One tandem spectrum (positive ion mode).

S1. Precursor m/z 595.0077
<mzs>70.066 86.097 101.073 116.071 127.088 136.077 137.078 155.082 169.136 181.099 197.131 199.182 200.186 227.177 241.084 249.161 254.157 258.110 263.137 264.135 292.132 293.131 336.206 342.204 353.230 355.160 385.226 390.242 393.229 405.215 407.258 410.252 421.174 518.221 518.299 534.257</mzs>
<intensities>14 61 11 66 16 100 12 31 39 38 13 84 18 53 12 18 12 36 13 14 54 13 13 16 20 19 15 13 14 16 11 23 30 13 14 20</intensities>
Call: Small ions: 136.077 C8H10NO+, 127.088 C6H11N2O+, 116.071 C5H10NO2+, 86.097 C5H12N+, 70.066 C4H8N+. Possible markers: 136.077 (tyrosine immonium), 86.097 (leucine or isoleucine immonium). It comes off at 275 s.

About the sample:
Source given for the study: food metagenome
Mass spectrometer: maXis
Preparation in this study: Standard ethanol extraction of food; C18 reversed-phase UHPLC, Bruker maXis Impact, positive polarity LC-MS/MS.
Run details: food item: butter; extract: ethanol; material: food; method: C18 RP-UHPLC, positive polarity, maXis Impact
Title: GFOP - Food - Plate9 complex
Keywords: Global FoodOmics, GFOP, food, complex, metabolome, microbiome
